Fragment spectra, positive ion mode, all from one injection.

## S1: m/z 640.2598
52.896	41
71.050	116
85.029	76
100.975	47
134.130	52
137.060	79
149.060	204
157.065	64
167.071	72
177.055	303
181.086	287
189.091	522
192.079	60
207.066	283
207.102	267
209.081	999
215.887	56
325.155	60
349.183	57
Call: By mass alone: 167.071 C9H11O3+, 137.060 C8H9O2+, 85.029 C4H5O2+, 71.050 C4H7O+. RT = 2.7 min

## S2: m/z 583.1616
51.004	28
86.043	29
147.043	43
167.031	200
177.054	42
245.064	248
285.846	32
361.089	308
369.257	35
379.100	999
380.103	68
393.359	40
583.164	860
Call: [M+Na]+ of C24H32O15; a weak lead is COc1cc(C=CC(=O)OC2C(O)C(CO)OC2(CO)OC2OC(COC(C)=O)C(O)C(O)C2O)ccc1O or something close to it. Likely class: Cinnamic acids and derivatives. (p = 0.52). RT = 2.6 min.
Peak formulas, by exact mass: 147.043 C9H7O2+; 167.031 C6H8NaO4+; 177.054 C10H9O3+; 245.064 C8H14NaO7+; 361.089 C16H18NaO8+; 379.100 C16H20NaO9+; 583.164 C24H32NaO15+ (precursor)
Chance of each structure for C24H32O15 [M+Na]+: 18% COc1cc(C=CC(=O)OC2C(O)C(CO)OC2(CO)OC2OC(COC(C)=O)C(O)C(O)C2O)ccc1O; 9% COc1cc(C=CC(=O)OCC2OC(CO)(OC3OC(COC(C)=O)C(O)C(O)C3O)C(O)C2O)ccc1O; 6% COc1cc(C=CC(=O)OC2C(O)C(CO)OC2(CO)OC2OC(CO)C(O)C(O)C2OC(C)=O)ccc1O (in silico); 67% none of these

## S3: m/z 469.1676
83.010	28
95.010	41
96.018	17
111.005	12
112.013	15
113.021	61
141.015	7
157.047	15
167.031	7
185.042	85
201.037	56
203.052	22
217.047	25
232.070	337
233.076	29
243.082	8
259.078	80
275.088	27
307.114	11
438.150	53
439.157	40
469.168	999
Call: [M+Na]+ of C20H30O11; a weak lead is COc1cc(C=CCO)cc(OC)c1OC(CO)COC1OC(CO)C(O)C(O)C1O or something close to it. Likely class: Organooxygen compounds. (p = 0.65). RT = 2.5 min.
Peak formulas, by exact mass: 83.010 C2H4NaO2+; 95.010 C3H4NaO2+; 113.021 C3H6NaO3+; 157.047 C5H10NaO4+; 185.042 C6H10NaO5+; 201.037 C6H10NaO6+; 203.052 C6H12NaO6+; 217.047 C10H10NaO4+; 232.070 C11H13NaO4+•; 259.078 C9H16NaO7+; 275.088 C13H16NaO5+ loss of C7H14O6; 438.150 C19H27NaO10+•; 439.157 C19H28NaO10+ loss of CH2O; 469.168 C20H30NaO11+ (precursor)
Chance of each structure for C20H30O11 [M+Na]+: 65% COc1cc(C=CCO)cc(OC)c1OC(CO)COC1OC(CO)C(O)C(O)C1O; 35% none of these

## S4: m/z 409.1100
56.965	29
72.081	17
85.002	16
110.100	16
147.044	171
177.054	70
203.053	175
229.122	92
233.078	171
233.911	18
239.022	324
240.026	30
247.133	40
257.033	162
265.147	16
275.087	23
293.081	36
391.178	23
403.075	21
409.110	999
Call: Tentative composition C17H22NaO10+. This ion alone may not settle the call. (p = 0.84). RT = 2.6 min.
Peak formulas, by exact mass: 147.044 C9H7O2+; 177.054 C10H9O3+; 203.053 C6H12NaO6+; 229.122 C15H17O2+ loss of C2H5NaO8; 233.078 C11H14NaO4+ loss of C6H8O6; 247.133 C15H19O3+ loss of C2H3NaO7; 409.110 C17H22NaO10+ (precursor)

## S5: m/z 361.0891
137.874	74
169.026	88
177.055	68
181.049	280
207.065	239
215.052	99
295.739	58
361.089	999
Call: Tentative composition C16H18NaO8+. (p = 0.53). RT = 2.5 min.
Peak formulas, by exact mass: 169.026 C9H6NaO2+ loss of C7H12O6; 177.055 C10H9O3+ loss of C6H9NaO5; 181.049 C9H9O4+ loss of C7H9NaO4; 207.065 C11H11O4+ loss of C5H7NaO4; 215.052 C7H12NaO6+ loss of C9H6O2; 361.089 C16H18NaO8+ (precursor)

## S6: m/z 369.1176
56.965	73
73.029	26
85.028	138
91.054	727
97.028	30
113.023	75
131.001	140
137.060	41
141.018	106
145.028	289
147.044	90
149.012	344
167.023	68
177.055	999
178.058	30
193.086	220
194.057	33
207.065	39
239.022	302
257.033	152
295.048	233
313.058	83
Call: Tentative composition C17H21O9+. (p = 0.70). RT = 2.7 min.
Peak formulas, by exact mass: 85.028 C4H5O2+; 91.054 C7H7+; 113.023 C5H5O3+; 137.060 C8H9O2+; 141.018 C6H5O4+; 145.028 C9H5O2+; 147.044 C9H7O2+; 177.055 C10H9O3+ loss of C7H12O6; 193.086 C11H13O3+ loss of C6H8O6

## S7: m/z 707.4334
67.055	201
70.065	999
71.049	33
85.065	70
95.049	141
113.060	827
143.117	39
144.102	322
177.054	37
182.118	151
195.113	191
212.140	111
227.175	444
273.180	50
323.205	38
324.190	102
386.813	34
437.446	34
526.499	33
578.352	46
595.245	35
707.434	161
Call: By mass alone: 144.102 C7H14NO2+, 113.060 C6H9O2+, 95.049 C6H7O+, 85.065 C5H9O+, 70.065 C4H8N+, 67.055 C5H7+. Often a marker: 70.065 (proline immonium); isomers are possible. RT = 2.6 min

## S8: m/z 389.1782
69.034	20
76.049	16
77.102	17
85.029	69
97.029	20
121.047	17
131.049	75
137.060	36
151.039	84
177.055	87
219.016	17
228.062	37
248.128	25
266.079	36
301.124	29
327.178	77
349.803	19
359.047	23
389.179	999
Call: By mass alone: 137.060 C8H9O2+, 97.029 C5H5O2+, 85.029 C4H5O2+, 69.034 C4H5O+. RT = 2.6 min

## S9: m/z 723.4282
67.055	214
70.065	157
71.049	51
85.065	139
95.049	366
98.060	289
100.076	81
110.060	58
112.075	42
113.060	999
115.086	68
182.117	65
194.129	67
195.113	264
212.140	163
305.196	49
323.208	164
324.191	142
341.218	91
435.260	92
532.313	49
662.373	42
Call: Likely formula C35H58N6O10 ([M+H]+, ion C35H59N6O10+). Likely class: Carboxylic acids and derivatives. (p = 0.70). RT = 2.7 min.
Peak formulas, by exact mass: 67.055 C5H7+; 70.065 C4H8N+; 71.049 C4H7O+; 85.065 C5H9O+; 95.049 C6H7O+; 98.060 C5H8NO+; 100.076 C5H10NO+; 110.060 C6H8NO+; 112.075 C6H10NO+; 113.060 C6H9O2+; 115.086 C5H11N2O+; 182.117 C10H16NO2+; 194.129 C10H16N3O+; 195.113 C10H15N2O2+; 212.140 C10H18N3O2+; 323.208 C16H27N4O3+; 324.191 C16H26N3O4+; 532.313 C27H42N5O6+ loss of C8H17NO4; 662.373 C33H52N5O9+ loss of C2H7NO

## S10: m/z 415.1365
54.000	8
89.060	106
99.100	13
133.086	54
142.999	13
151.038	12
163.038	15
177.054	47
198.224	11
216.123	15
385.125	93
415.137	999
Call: Tentative composition C20H24NaO8+. A better scan would help confirm this. (p = 0.81). RT = 2.6 min.
Peak formulas, by exact mass: 89.060 C4H9O2+; 133.086 C6H13O3+; 151.038 C8H7O3+; 163.038 C9H7O3+; 177.054 C10H9O3+; 385.125 C19H22NaO7+ loss of CH2O; 415.137 C20H24NaO8+ (precursor)

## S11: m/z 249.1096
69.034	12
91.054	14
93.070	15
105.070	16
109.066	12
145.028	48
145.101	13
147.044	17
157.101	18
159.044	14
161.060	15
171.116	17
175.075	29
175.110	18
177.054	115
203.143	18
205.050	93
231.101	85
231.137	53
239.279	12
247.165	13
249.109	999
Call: Tentative composition C12H18NaO4+. RT = 2.5 min

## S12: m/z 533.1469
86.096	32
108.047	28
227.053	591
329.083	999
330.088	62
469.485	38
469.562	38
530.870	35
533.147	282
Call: Likely formula C20H30O15 ([M+Na]+, ion C20H30NaO15+). Likely class: Carboxylic acids and derivatives. (p = 0.85). RT = 2.5 min.
Peak formulas, by exact mass: 227.053 C8H12NaO6+; 329.083 C12H18NaO9+; 533.147 C20H30NaO15+ (precursor)
Chance of each structure for C20H30O15 [M+Na]+: 11% CC(=O)OCC1OC(OC2(COC(C)=O)OC(CO)C(O)C2O)C(OC(C)=O)C(O)C1OC(C)=O; 11% CC(=O)OCC1OC(OC2(COC(C)=O)OC(CO)C(O)C2O)C(OC(C)=O)C(OC(C)=O)C1O; 78% none of these

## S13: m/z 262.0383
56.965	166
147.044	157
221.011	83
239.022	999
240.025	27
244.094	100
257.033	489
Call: Reads as metal adduct ion. (p = 0.54). RT = 2.7 min

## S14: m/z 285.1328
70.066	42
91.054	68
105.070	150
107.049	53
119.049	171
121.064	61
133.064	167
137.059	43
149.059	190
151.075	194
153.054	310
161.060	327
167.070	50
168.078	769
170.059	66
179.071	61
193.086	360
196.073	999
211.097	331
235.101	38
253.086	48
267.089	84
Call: Likely formula C14H20O6 ([M+H]+, ion C14H21O6+). (p = 0.88). RT = 2.5 min.
Peak formulas, by exact mass: 91.054 C7H7+ loss of C7H14O6; 105.070 C8H9+ loss of C6H12O6; 107.049 C7H7O+ loss of C7H14O5; 119.049 C8H7O+ loss of C6H14O5; 121.064 C8H9O+ loss of C6H12O5; 133.064 C9H9O+ loss of C5H12O5; 137.059 C8H9O2+ loss of C6H12O4; 149.059 C9H9O2+ loss of C5H12O4; 151.075 C9H11O2+ loss of C5H10O4; 153.054 C8H9O3+ loss of C6H12O3; 167.070 C9H11O3+ loss of C5H10O3; 168.078 C9H12O3+•; 179.071 C10H11O3+ loss of C4H10O3; 193.086 C11H13O3+ loss of C3H8O3; 196.073 C10H12O4+•; 211.097 C11H15O4+ loss of C3H6O2

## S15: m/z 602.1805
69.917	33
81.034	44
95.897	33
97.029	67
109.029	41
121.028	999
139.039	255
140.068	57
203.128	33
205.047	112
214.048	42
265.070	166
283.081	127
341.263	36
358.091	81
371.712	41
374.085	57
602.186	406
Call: By mass alone: 139.039 C7H7O3+, 97.029 C5H5O2+. RT = 2.5 min

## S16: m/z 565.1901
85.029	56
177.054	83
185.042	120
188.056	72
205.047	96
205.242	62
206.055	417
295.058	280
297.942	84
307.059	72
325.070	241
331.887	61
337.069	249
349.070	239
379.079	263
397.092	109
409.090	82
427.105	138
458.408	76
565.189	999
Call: By mass alone: 85.029 C4H5O2+. Tentative formulas, best first: C26H30N4NaO9+, score 0.10. RT = 2.6 min

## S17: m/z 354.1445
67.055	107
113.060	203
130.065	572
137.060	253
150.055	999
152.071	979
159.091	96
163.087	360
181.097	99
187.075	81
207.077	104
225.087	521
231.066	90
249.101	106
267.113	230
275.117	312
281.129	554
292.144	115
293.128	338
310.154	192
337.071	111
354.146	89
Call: Likely formula C19H19N3O4 ([M+H]+, ion C19H20N3O4+). (p = 0.84). RT = 2.5 min.
Peak formulas, by exact mass: 67.055 C5H7+; 113.060 C6H9O2+; 130.065 C9H8N+; 137.060 C8H9O2+; 150.055 C8H8NO2+; 152.071 C8H10NO2+; 159.091 C10H11N2+ loss of C9H9NO4; 163.087 C9H11N2O+ loss of C10H9NO3; 181.097 C9H13N2O2+ loss of C10H7NO2; 187.075 C12H11O2+ loss of C7H9N3O2; 207.077 C10H11N2O3+ loss of C9H9NO; 225.087 C10H13N2O4+ loss of C9H7N; 267.113 C16H15N2O2+ loss of C3H5NO2; 281.129 C17H17N2O2+ loss of C2H3NO2; 292.144 C18H18N3O+ loss of CH2O3; 293.128 C18H17N2O2+ loss of CH3NO2; 310.154 C18H20N3O2+ loss of CO2; 354.146 C19H20N3O4+ (precursor)
Chance of each structure for C19H19N3O4 [M+H]+: 46% Cc1ncc(CO)c(C2NC(C(=O)O)Cc3c2[nH]c2ccccc32)c1O; 9% Cc1ncc(CO)c(C=NC(Cc2c[nH]c3ccccc23)C(=O)O)c1O; 3% O=C(O)C1=CC(=CC=NC(Cc2c[nH]c3ccccc23)C(=O)O)CCN1; 42% none of these

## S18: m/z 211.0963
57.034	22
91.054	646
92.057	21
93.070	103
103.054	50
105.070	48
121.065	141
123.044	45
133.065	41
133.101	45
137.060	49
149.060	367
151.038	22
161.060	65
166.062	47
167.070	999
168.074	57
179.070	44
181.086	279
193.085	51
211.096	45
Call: The ion is C11H15O4+. A better scan would help confirm this. (p = 0.96). RT = 2.7 min.
Peak formulas, by exact mass: 91.054 C7H7+ loss of C4H8O4; 93.070 C7H9+ loss of C4H6O4; 103.054 C8H7+ loss of C3H8O4; 105.070 C8H9+ loss of C3H6O4; 121.065 C8H9O+ loss of C3H6O3; 123.044 C7H7O2+ loss of C4H8O2; 133.065 C9H9O+ loss of C2H6O3; 133.101 C10H13+ loss of CH2O4; 137.060 C8H9O2+ loss of C3H6O2; 149.060 C9H9O2+ loss of C2H6O2; 161.060 C10H9O2+ loss of CH6O2; 167.070 C9H11O3+ loss of C2H4O; 179.070 C10H11O3+ loss of CH4O; 181.086 C10H13O3+ loss of CH2O; 193.085 C11H13O3+ loss of H2O; 211.096 C11H15O4+ (precursor)

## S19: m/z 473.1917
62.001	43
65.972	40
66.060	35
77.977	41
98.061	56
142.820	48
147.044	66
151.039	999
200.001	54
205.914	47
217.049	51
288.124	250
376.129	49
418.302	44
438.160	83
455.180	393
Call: Likely formula C24H28N2O8 ([M+H]+, ion C24H29N2O8+). (p = 0.81). RT = 2.7 min.
Peak formulas, by exact mass: 98.061 C5H8NO+; 147.044 C9H7O2+; 151.039 C8H7O3+; 217.049 C12H9O4+; 288.124 C16H18NO4+ loss of C8H11NO4; 455.180 C24H27N2O7+ loss of H2O

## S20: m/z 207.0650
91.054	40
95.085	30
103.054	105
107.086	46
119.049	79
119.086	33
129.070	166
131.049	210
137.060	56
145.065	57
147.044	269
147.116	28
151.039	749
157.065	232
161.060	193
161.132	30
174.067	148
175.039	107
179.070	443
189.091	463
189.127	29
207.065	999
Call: Tentative composition C11H11O4+. (p = 0.84). RT = 2.7 min.
Peak formulas, by exact mass: 91.054 C7H7+ loss of C4H4O4; 103.054 C8H7+ loss of C3H4O4; 107.086 C8H11+ loss of C3O4; 119.049 C8H7O+ loss of C3H4O3; 119.086 C9H11+ loss of C2O4; 129.070 C10H9+ loss of CH2O4; 131.049 C9H7O+ loss of C2H4O3; 137.060 C8H9O2+ loss of C3H2O2; 145.065 C10H9O+ loss of CH2O3; 147.044 C9H7O2+ loss of C2H4O2; 151.039 C8H7O3+ loss of C3H4O; 161.060 C10H9O2+ loss of CH2O2; 175.039 C10H7O3+ loss of CH4O; 179.070 C10H11O3+ loss of CO; 207.065 C11H11O4+ (precursor)
Chance of each structure for C11H12O5 [M+H-H2O]+: 21% 4-(4-hydroxy-3-methoxyphenyl)-4-oxobutanoic acid, COc1cc(C(=O)CCC(=O)O)ccc1O; 79% none of these

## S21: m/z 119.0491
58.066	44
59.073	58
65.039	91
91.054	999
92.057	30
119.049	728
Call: The ion is C8H7O+. (p = 1.00). RT = 2.6 min.
Peak formulas, by exact mass: 65.039 C5H5+ loss of C3H2O; 91.054 C7H7+ loss of CO; 119.049 C8H7O+ (precursor)
Chance of each structure: 30% Phenylacetic acid, O=C(O)Cc1ccccc1 as [M+H-H2O]+; 4% 4-ethenylidenecyclohexa-2,5-dien-1-one, C=C=C1C=CC(=O)C=C1 as [M+H]+; 66% none of these

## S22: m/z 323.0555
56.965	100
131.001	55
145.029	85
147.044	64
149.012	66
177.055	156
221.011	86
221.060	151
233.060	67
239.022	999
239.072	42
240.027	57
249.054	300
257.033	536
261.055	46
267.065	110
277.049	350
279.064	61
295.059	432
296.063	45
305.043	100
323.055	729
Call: Reads as metal adduct ion. (p = 0.58). RT = 2.7 min

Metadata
Source given for the study: C57BL/6N
Mass spectrometer: Q Exactive
Sample: method: C18 reverse phase, positive mode, Q Exactive; material: rodent bedding; time: necropsy; latitude and longitude as deposited: 42.06 N, 87.67 W; extract: methanol-water (1:1)
Project: ONR Primary - Stool
Keywords: sleep, GNPS, ONR, Stool, Metabolomics
MassIVE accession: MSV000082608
